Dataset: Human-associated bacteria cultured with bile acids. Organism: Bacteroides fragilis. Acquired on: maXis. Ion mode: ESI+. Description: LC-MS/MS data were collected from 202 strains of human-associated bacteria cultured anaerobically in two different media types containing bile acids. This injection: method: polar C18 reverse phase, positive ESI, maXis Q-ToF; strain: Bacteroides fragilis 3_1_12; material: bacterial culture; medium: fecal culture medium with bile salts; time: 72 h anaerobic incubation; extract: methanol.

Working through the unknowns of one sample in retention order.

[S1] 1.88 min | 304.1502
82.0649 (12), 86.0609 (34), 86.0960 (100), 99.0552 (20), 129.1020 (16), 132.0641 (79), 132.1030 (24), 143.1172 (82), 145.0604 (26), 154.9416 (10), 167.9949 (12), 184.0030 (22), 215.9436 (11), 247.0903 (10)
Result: Ion formula probably C12H22N3O6+. Confidence 0.53.
Fragment ions: 145.0604 C5H9N2O3+ loss of C7H13NO3 | 143.1172 C7H15N2O+ loss of C5H7NO5 | 129.1020 C6H13N2O+ loss of C6H9NO5 | 99.0552 C4H7N2O+ | 86.0960 C5H12N+ | 86.0609 C4H8NO+ | 82.0649 C5H8N+
Ranked candidates for C12H21N3O6 [M+H]+: Asp-Gly-Leu, CC(C)CC(NC(=O)CNC(=O)C(N)CC(=O)O)C(=O)O: 13% | Asp-Gly-Ile, CCC(C)C(NC(=O)CNC(=O)C(N)CC(=O)O)C(=O)O: 8% | Leu-Gly-Asp, CC(C)CC(N)C(=O)NCC(=O)NC(CC(=O)O)C(=O)O: 6% | Gly-Asp-Ile, CCC(C)C(NC(=O)C(CC(=O)O)NC(=O)CN)C(=O)O: 3% | Gly-Leu-Asp, CC(C)CC(NC(=O)CN)C(=O)NC(CC(=O)O)C(=O)O: 3% | other: 67%

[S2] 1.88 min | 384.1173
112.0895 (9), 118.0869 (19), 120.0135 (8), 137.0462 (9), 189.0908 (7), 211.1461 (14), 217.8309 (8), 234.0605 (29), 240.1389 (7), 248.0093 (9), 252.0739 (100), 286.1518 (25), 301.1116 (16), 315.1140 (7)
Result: Tentatively S-N6-succinyladenosine, O=C(O)CC(Nc1ncnc2c1ncn2C1OC(CO)C(O)C1O)C(=O)O or a related isomer (C14H17N5O8, [M+H]+). This scan alone may not settle the call. Confidence 0.67.
Fragment ions: 234.0605 C8H12NO7+ loss of C6H6N4O | 137.0462 C5H5N4O+ | 118.0869 C5H12NO2+
Ranked candidates for C14H17N5O8 [M+H]+: S-N6-succinyladenosine, O=C(O)CC(Nc1ncnc2c1ncn2C1OC(CO)C(O)C1O)C(=O)O: 42% | other: 58%

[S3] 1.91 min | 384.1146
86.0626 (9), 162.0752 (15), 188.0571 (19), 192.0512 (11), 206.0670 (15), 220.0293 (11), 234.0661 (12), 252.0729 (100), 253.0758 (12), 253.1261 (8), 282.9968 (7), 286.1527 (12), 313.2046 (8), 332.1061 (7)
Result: Tentatively S-N6-succinyladenosine, O=C(O)CC(Nc1ncnc2c1ncn2C1OC(CO)C(O)C1O)C(=O)O (C14H17N5O8, [M+H]+). Confidence 0.51.
Fragment ions: 252.0729 C9H10N5O4+ loss of C5H8O4 | 188.0571 C8H6N5O+ loss of C6H12O7 | 162.0752 C6H12NO4+
Ranked candidates for C14H17N5O8 [M+H]+: S-N6-succinyladenosine, O=C(O)CC(Nc1ncnc2c1ncn2C1OC(CO)C(O)C1O)C(=O)O: 51% | other: 49%

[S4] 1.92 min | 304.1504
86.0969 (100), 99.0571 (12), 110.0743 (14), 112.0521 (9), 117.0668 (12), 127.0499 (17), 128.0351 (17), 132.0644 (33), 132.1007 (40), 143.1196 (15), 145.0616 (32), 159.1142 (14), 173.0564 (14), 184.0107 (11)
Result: Ion formula probably C12H22N3O6+. Confidence 0.77.
Fragment ions: 173.0564 C6H9N2O4+ loss of C6H13NO2 | 145.0616 C5H9N2O3+ loss of C7H13NO3 | 128.0351 C5H6NO3+ loss of C7H16N2O3 | 127.0499 C5H7N2O2+ loss of C7H15NO4 | 86.0969 C5H12N+
Ranked candidates for C12H21N3O6 [M+H]+: Asp-Gly-Leu, CC(C)CC(NC(=O)CNC(=O)C(N)CC(=O)O)C(=O)O: 15% | Gly-Asp-Leu, CC(C)CC(NC(=O)C(CC(=O)O)NC(=O)CN)C(=O)O: 10% | Asp-Gly-Ile, CCC(C)C(NC(=O)CNC(=O)C(N)CC(=O)O)C(=O)O: 8% | Gly-Asp-Ile, CCC(C)C(NC(=O)C(CC(=O)O)NC(=O)CN)C(=O)O: 6% | Leu-Gly-Asp, CC(C)CC(N)C(=O)NCC(=O)NC(CC(=O)O)C(=O)O: 4% | other: 57%

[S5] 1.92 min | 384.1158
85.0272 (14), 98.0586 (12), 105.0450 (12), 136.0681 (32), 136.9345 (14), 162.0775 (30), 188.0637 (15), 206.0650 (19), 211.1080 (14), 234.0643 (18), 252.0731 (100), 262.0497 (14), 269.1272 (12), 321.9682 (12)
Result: Tentatively S-N6-succinyladenosine, O=C(O)CC(Nc1ncnc2c1ncn2C1OC(CO)C(O)C1O)C(=O)O (C14H17N5O8, [M+H]+). Confidence 0.51.
Fragment ions: 252.0731 C9H10N5O4+ loss of C5H8O4 | 234.0643 C11H10N2O4+• | 211.1080 C10H15N2O3+ loss of C4H3N3O5 | 206.0650 C7H12NO6+ loss of C7H6N4O2 | 162.0775 C7H8N5+ | 105.0450 C6H5N2+
Ranked candidates for C14H17N5O8 [M+H]+: S-N6-succinyladenosine, O=C(O)CC(Nc1ncnc2c1ncn2C1OC(CO)C(O)C1O)C(=O)O: 51% | other: 49%

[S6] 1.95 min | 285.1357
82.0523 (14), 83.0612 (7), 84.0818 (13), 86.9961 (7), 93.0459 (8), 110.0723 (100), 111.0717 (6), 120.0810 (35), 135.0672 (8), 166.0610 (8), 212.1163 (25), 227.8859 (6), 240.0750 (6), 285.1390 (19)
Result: Ion C15H17N4O2+, likely [M+H]+ of C15H16N4O2; structure open. This scan alone may not settle the call. Confidence 0.77.
Fragment ions: 166.0610 C7H8N3O2+ loss of C8H9N | 135.0672 C6H7N4+ loss of C9H10O2 | 120.0810 C8H10N+ loss of C7H7N3O2 | 83.0612 C4H7N2+
Ranked candidates for C15H16N4O2 [M+H]+: CYCLO(-HIS-PHE), O=C1NC(Cc2cnc[nH]2)C(=O)NC1Cc1ccccc1: 11% | other: 89%

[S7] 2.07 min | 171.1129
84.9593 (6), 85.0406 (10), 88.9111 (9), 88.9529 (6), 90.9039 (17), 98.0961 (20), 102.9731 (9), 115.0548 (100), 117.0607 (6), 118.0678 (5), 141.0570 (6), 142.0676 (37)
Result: Ion formula probably C8H15N2O2+. Much of the strong signal is not assigned to this ion.

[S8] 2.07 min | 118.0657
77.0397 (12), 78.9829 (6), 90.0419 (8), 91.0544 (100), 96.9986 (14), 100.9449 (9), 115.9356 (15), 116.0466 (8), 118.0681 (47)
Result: Ion formula C8H8N+; adduct and structure open. This scan alone may not settle the call. Confidence 0.98.
Fragment ions: 91.0544 C7H7+ loss of HCN

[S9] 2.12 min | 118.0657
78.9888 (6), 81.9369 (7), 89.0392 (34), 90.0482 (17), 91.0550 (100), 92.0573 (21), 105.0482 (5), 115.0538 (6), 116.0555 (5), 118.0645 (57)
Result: Ion formula C8H8N+; adduct and structure open. This scan alone may not settle the call. Confidence 0.96.
Fragment ions: 118.0645 precursor | 91.0550 C7H7+ loss of HCN | 89.0392 C7H5+ loss of CH3N

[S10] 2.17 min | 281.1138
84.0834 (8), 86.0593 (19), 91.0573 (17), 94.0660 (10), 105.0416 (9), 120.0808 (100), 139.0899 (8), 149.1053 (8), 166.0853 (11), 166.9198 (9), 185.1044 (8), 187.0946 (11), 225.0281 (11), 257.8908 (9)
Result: Ion formula probably C13H17N2O5+. Class: Carboxylic acids and derivatives. Confidence 0.61.
Fragment ions: 166.0853 C9H12NO2+ loss of C4H5NO3 | 120.0808 C8H10N+ loss of C5H7NO5 | 94.0660 C6H8N+ loss of C7H9NO5 | 86.0593 C4H8NO+ loss of C9H9NO4
Ranked candidates for C13H16N2O5 [M+H]+: H-phe-asp-oh, NC(Cc1ccccc1)C(=O)NC(CC(=O)O)C(=O)O: 30% | Asp-Phe, NC(CC(=O)O)C(=O)NC(Cc1ccccc1)C(=O)O: 9% | beta-aspartyl-phenylalanine, NC(CC(=O)NC(Cc1ccccc1)C(=O)O)C(=O)O: 4% | other: 57%

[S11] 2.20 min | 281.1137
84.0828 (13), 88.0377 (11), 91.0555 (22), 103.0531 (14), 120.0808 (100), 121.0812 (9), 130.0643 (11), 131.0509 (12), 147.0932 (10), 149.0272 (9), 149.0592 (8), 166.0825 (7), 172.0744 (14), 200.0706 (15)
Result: Tentatively Asp-Phe, NC(CC(=O)O)C(=O)NC(Cc1ccccc1)C(=O)O or a related isomer (C13H16N2O5, [M+H]+). Class: Carboxylic acids and derivatives. Confidence 0.56.
Fragment ions: 200.0706 C12H10NO2+ loss of CH7NO3 | 149.0592 C9H9O2+ loss of C4H8N2O3 | 130.0643 C9H8N+ loss of C4H9NO5 | 120.0808 C8H10N+ loss of C5H7NO5
Ranked candidates for C13H16N2O5 [M+H]+: Asp-Phe, NC(CC(=O)O)C(=O)NC(Cc1ccccc1)C(=O)O: 56% | H-phe-asp-oh, NC(Cc1ccccc1)C(=O)NC(CC(=O)O)C(=O)O: 25% | beta-aspartyl-phenylalanine, NC(CC(=O)NC(Cc1ccccc1)C(=O)O)C(=O)O: 4% | other: 15%

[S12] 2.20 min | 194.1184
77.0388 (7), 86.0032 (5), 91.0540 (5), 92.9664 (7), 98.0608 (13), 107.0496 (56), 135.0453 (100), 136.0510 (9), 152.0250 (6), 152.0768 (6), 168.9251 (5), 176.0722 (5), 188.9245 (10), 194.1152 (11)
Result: Ion formula C11H16NO2+; adduct and structure open. This scan alone may not settle the call.

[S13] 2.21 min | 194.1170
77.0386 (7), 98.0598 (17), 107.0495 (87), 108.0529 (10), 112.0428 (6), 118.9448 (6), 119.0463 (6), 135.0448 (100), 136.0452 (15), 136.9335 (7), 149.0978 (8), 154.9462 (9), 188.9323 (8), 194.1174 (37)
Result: Ion formula C11H16NO2+; adduct and structure open. This scan alone may not settle the call. Confidence 0.97.
Fragment ions: 194.1174 precursor | 135.0448 C8H7O2+ loss of C3H9N | 107.0495 C7H7O+ loss of C4H9NO | 98.0598 C5H8NO+ loss of C6H8O | 77.0386 C6H5+ loss of C5H11NO2
Ranked candidates for C11H16NO2 [M]+: (4-carboxyphenyl)methyl-trimethylazanium, C[N+](C)(C)Cc1ccc(C(=O)O)cc1: 30% | other: 70%

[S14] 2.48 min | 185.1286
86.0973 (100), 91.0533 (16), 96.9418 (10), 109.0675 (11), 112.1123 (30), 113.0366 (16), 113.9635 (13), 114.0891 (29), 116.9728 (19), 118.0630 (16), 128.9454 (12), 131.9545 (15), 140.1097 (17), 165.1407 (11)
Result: Ion formula C9H17N2O2+; adduct and structure open.

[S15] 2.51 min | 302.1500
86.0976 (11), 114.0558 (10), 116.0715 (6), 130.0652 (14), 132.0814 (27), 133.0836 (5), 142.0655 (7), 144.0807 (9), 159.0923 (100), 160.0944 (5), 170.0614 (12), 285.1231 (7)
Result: [M+H]+ of C16H19N3O3; probably trp-pro, NC(Cc1c[nH]c2ccccc12)C(=O)N1CCCC1C(=O)O or a near isomer. Confidence 0.82.
Fragment ions: 285.1231 C16H17N2O3+ loss of NH3 | 159.0923 C10H11N2+ loss of C6H9NO3 | 144.0807 C10H10N+ loss of C6H10N2O3 | 142.0655 C10H8N+ loss of C6H12N2O3 | 132.0814 C9H10N+ loss of C7H10N2O3 | 130.0652 C9H8N+ loss of C7H12N2O3 | 116.0715 C5H10NO2+ loss of C11H10N2O | 114.0558 C5H8NO2+ loss of C11H12N2O
Ranked candidates for C16H19N3O3 [M+H]+: trp-pro, NC(Cc1c[nH]c2ccccc12)C(=O)N1CCCC1C(=O)O: 82% | other: 18%

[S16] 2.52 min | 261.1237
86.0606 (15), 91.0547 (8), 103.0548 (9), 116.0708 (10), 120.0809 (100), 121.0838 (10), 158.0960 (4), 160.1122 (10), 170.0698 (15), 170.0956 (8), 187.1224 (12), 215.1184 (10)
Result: Tentatively cyclo(Phe-4-Hyp), O=C1C(Cc2ccccc2)N=C(O)C2CC(O)CN12 (C14H16N2O3, [M+H]+). Class: Carboxylic acids and derivatives. Confidence 0.66.
Fragment ions: 215.1184 C13H15N2O+ loss of CH2O2 | 187.1224 C12H15N2+ loss of C2H2O3 | 170.0956 C12H12N+ loss of C2H5NO3 | 160.1122 C11H14N+ loss of C3H3NO3 | 158.0960 C11H12N+ loss of C3H5NO3 | 120.0809 C8H10N+ loss of C6H7NO3 | 116.0708 C5H10NO2+ loss of C9H7NO | 103.0548 C8H7+ loss of C6H10N2O3 | 91.0547 C7H7+ loss of C7H10N2O3 | 86.0606 C4H8NO+ loss of C10H9NO2
Ranked candidates for C14H16N2O3 [M+H]+: cyclo(Phe-4-Hyp), O=C1C(Cc2ccccc2)N=C(O)C2CC(O)CN12: 66% | cyclo(-L-Phe-D-6-Hyp), O=C1C(Cc2ccccc2)N=C(O)C2(O)CCCN12: 10% | other: 24%

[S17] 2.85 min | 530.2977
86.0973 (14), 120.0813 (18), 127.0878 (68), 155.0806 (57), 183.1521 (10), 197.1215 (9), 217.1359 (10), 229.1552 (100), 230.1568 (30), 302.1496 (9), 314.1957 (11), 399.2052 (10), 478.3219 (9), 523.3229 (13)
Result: Ion formula probably C27H40N5O6+. Confidence 0.86.
Fragment ions: 302.1496 C16H20N3O3+ | 229.1552 C11H21N2O3+ | 155.0806 C7H11N2O2+ | 120.0813 C8H10N+ | 86.0973 C5H12N+
Ranked candidates for C27H39N5O6 [M+H]+: CCC(C)C(NC(=O)C1CCCN1C(=O)C(Cc1ccccc1)NC(=O)C1CCCN1C(=O)CN)C(=O)O: 9% | CC(C)CC(NC(=O)C1CCCN1C(=O)C(Cc1ccccc1)NC(=O)C1CCCN1C(=O)CN)C(=O)O: 7% | other: 84%

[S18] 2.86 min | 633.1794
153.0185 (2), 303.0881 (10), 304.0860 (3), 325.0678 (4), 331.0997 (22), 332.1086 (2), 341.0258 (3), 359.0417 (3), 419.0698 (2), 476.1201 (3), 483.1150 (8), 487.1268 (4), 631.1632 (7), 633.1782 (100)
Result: [M+Na]+ of C28H34O15; probably Hesperidin, COc1ccc(C2CC(=O)c3c(O)cc(OC4OC(COC5OC(C)C(O)C(O)C5O)C(O)C(O)C4O)cc3O2)cc1O or a near isomer. Class: Flavonoids. Confidence 0.85.
Fragment ions: 633.1782 precursor | 483.1150 C21H23O13+ loss of C7H11NaO2 | 341.0258 C15H10NaO8+ | 331.0997 C12H20NaO9+ | 325.0678 C16H14NaO6+ | 153.0185 C7H5O4+
Ranked candidates for C28H34O15 [M+Na]+: Hesperidin, COc1ccc(C2CC(=O)c3c(O)cc(OC4OC(COC5OC(C)C(O)C(O)C5O)C(O)C(O)C4O)cc3O2)cc1O: 29% | Neohesperidin, COc1ccc(C2CC(=O)c3c(O)cc(OC4OC(CO)C(O)C(O)C4OC4OC(C)C(O)C(O)C4O)cc3O2)cc1O: 10% | COc1cc(C2CC(=O)c3c(O)cc(OC4OC(CO)C(O)C(O)C4OC4OC(C)C(O)C(O)C4O)cc3O2)ccc1O: 4% | other: 57%

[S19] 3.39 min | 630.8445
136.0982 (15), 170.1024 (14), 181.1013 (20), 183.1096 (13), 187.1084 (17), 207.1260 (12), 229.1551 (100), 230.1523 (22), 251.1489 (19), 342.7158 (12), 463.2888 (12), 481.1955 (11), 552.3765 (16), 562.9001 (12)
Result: No annotation.

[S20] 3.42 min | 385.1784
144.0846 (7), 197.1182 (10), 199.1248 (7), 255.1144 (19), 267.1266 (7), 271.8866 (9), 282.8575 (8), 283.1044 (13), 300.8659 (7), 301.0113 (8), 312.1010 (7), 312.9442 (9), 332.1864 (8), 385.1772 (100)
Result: Ion formula probably C21H25N2O5+. This scan alone may not settle the call.

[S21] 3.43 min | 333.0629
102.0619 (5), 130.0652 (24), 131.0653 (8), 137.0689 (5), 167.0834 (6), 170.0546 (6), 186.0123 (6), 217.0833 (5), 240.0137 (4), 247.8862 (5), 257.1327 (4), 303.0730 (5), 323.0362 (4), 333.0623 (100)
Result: [M+Na]+ of C12H14N4O4S; probably Sulfadimethoxine, COc1cc(NS(=O)(=O)c2ccc(N)cc2)nc(OC)n1 or a near isomer. This ion alone may not settle the call. Confidence 0.84.
Fragment ions: 333.0623 precursor | 137.0689 C5H10N2NaO+ loss of C7H4N2O3S | 130.0652 C9H8N+

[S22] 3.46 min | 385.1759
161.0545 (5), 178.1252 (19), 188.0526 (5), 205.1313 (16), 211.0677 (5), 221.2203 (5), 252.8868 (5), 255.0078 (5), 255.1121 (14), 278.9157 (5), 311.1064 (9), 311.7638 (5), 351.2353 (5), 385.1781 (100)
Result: Ion C21H25N2O5+, likely [M+H]+ of C21H24N2O5; structure open.

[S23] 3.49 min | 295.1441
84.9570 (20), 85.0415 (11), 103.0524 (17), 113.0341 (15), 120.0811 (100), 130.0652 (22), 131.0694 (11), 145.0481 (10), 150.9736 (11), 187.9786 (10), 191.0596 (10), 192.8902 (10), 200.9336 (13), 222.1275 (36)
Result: Ion C18H19N2O2+, likely [M+H]+ of C18H18N2O2; structure open. Confidence 0.72.
Fragment ions: 222.1275 C16H16N+ loss of C2H3NO2 | 191.0596 C13H7N2+ loss of C5H12O2 | 130.0652 C9H8N+ loss of C9H11NO2 | 120.0811 C8H10N+ loss of C10H9NO2 | 113.0341 C4H5N2O2+ loss of C14H14

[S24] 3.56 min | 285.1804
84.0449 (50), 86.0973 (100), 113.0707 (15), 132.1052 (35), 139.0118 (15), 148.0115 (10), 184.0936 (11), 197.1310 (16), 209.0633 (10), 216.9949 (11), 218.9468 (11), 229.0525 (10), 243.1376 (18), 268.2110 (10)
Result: Ion formula probably C14H25N2O4+. Class: Carboxylic acids and derivatives. Confidence 0.55.
Fragment ions: 113.0707 C5H9N2O+ loss of C9H16O3 | 86.0973 C5H12N+ loss of C9H13NO4 | 84.0449 C4H6NO+

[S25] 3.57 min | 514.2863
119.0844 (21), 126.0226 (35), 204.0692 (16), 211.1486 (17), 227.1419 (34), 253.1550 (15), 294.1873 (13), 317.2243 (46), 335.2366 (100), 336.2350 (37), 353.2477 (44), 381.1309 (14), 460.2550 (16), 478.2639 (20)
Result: Ion formula probably C26H44NO7S+. Confidence 0.57.
Fragment ions: 478.2639 C26H40NO5S+ loss of 2 H2O | 353.2477 C24H33O2+ loss of C2H11NO5S | 336.2350 C20H34NOS+ loss of C6H10O6 | 335.2366 C24H31O+ loss of C2H13NO6S | 294.1873 C17H28NOS+ | 227.1419 C16H19O+ | 211.1486 C16H19+ | 204.0692 C8H14NO3S+ | 126.0226 C2H8NO3S+

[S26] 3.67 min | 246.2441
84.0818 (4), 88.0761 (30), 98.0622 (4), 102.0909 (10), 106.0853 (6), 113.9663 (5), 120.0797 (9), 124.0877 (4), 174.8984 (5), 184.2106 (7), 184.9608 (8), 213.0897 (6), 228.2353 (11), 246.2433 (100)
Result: Ion formula C14H32NO2+; adduct and structure open. This scan alone may not settle the call.

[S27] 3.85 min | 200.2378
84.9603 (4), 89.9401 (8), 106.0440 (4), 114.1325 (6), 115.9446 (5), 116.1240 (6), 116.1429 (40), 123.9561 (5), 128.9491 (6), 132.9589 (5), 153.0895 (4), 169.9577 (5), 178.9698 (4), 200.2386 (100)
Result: Ion formula probably C13H30N+.

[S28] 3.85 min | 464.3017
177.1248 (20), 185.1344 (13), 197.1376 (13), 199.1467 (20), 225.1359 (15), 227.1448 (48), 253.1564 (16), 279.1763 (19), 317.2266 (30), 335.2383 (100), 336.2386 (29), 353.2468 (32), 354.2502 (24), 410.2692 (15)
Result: Ion formula C26H42NO6+; adduct and structure open.

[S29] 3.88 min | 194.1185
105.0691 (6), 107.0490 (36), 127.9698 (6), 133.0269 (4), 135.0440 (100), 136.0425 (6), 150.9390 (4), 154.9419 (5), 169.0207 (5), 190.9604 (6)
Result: Ion formula C11H16NO2+; adduct and structure open. This scan alone may not settle the call. Confidence 0.98.
Fragment ions: 135.0440 C8H7O2+ loss of C3H9N | 107.0490 C7H7O+ loss of C4H9NO | 105.0691 C8H9+ loss of C3H7NO2
Ranked candidates for C11H16NO2 [M]+: (4-carboxyphenyl)methyl-trimethylazanium, C[N+](C)(C)Cc1ccc(C(=O)O)cc1: 24% | other: 76%
